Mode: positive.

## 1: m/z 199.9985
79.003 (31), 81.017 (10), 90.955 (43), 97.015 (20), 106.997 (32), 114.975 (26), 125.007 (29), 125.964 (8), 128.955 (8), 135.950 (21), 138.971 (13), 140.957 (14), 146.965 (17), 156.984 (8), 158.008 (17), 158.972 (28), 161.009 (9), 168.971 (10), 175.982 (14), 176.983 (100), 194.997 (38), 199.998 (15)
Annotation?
Likely inorganic or metal-containing ion. Elutes at 408 s.

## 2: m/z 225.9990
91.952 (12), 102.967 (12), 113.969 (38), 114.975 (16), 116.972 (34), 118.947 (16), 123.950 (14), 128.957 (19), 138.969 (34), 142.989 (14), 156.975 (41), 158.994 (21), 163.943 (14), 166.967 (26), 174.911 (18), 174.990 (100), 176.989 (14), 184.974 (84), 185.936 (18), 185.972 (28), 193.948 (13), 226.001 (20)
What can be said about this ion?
Ion formula probably C9H8NO2S2+. Much of the strong signal is not assigned to this ion. Elutes at 408 s.

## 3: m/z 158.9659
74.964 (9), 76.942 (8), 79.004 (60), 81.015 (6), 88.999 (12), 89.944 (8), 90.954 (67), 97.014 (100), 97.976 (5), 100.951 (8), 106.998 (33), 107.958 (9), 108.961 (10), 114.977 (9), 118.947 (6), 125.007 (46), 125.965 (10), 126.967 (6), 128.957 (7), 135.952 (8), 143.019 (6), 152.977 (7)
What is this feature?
Likely inorganic or metal-containing ion. Elutes at 409 s.

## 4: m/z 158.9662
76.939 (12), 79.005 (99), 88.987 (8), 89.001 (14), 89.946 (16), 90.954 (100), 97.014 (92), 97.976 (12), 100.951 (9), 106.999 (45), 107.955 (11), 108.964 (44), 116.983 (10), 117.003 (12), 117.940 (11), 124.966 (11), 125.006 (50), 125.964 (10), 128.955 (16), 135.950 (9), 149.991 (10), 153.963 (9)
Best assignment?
Likely inorganic or metal-containing ion. Elutes at 410 s.

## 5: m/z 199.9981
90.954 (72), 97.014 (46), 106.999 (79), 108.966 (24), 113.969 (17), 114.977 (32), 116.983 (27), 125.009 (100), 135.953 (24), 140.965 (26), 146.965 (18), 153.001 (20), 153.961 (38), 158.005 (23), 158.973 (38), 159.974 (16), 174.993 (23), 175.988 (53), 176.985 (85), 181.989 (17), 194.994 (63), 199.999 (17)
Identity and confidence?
Likely inorganic or metal-containing ion. Elutes at 410 s.

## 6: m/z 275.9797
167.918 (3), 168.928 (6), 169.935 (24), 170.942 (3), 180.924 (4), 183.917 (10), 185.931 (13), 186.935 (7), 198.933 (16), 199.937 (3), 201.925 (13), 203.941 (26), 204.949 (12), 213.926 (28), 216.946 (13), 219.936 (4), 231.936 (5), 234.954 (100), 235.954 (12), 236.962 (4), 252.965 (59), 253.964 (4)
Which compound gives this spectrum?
Likely inorganic or metal-containing ion. This scan alone may not settle the call. Elutes at 411 s.

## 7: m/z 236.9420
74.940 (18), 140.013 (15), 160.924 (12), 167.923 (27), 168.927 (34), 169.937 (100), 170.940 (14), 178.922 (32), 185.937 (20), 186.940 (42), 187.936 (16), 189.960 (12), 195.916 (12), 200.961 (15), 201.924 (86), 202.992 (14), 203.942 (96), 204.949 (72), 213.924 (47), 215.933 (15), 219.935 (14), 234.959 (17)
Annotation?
Likely inorganic or metal-containing ion. Elutes at 411 s.

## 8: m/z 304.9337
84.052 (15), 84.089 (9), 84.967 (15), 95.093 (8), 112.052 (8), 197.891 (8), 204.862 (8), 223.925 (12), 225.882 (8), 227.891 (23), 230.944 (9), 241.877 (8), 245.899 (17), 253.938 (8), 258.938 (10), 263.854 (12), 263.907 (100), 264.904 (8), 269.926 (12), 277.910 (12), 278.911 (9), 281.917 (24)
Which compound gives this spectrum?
Likely inorganic or metal-containing ion. This scan alone may not settle the call. Elutes at 411 s.

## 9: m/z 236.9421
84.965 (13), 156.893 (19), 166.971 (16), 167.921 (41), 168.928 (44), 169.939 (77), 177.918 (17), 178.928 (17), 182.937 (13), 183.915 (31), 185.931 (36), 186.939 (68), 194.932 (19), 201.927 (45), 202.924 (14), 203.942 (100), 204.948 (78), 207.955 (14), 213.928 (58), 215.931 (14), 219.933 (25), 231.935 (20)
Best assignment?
Likely inorganic or metal-containing ion. Elutes at 412 s.

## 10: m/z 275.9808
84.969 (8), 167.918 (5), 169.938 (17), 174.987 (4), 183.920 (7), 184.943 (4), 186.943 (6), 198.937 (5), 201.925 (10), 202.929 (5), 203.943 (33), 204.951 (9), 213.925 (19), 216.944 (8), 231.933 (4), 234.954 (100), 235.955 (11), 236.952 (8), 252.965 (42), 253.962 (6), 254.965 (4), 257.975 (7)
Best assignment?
Likely inorganic or metal-containing ion. Elutes at 412 s.

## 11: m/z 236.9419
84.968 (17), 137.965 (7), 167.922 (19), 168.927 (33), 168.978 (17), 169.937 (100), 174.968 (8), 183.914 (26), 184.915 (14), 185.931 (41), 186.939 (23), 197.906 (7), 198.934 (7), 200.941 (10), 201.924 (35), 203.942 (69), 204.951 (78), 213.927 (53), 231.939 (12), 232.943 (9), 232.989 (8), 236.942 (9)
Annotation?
Likely inorganic or metal-containing ion. Elutes at 413 s.

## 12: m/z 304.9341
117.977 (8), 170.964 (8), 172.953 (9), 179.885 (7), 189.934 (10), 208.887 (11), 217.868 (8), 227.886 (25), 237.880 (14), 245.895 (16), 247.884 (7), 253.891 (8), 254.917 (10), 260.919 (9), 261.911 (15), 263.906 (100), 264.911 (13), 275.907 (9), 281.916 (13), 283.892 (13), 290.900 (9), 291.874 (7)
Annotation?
Likely inorganic or metal-containing ion. This scan alone may not settle the call. Elutes at 413 s.

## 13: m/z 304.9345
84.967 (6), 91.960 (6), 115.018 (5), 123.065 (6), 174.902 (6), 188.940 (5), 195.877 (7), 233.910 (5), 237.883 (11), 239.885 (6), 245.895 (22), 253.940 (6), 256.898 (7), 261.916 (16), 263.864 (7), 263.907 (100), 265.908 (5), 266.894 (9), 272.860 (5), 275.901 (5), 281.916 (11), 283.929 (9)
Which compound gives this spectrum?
Likely inorganic or metal-containing ion. This scan alone may not settle the call. Elutes at 414 s.

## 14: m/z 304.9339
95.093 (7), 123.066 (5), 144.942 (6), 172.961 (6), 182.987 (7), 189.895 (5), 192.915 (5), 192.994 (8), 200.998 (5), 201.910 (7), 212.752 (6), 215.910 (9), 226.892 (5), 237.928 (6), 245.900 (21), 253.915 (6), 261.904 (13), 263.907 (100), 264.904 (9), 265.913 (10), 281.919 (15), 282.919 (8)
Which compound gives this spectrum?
Likely inorganic or metal-containing ion. This scan alone may not settle the call. Elutes at 416 s.

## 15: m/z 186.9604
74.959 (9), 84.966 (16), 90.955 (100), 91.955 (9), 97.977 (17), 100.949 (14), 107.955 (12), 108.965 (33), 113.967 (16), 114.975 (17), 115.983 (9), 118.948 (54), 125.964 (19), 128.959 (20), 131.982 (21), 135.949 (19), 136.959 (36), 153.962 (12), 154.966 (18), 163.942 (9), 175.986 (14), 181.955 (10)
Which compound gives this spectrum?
Likely inorganic or metal-containing ion. Elutes at 420 s.

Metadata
Organism or sample type: Mus musculus
Acquired on: impact
Treatment: uninfected control
Extract: aqueous (50% methanol)
Time: 8 weeks post-infection
Material: ear tissue, lesion site or matched center
Study: Leishmania major ear infection Apr 2017
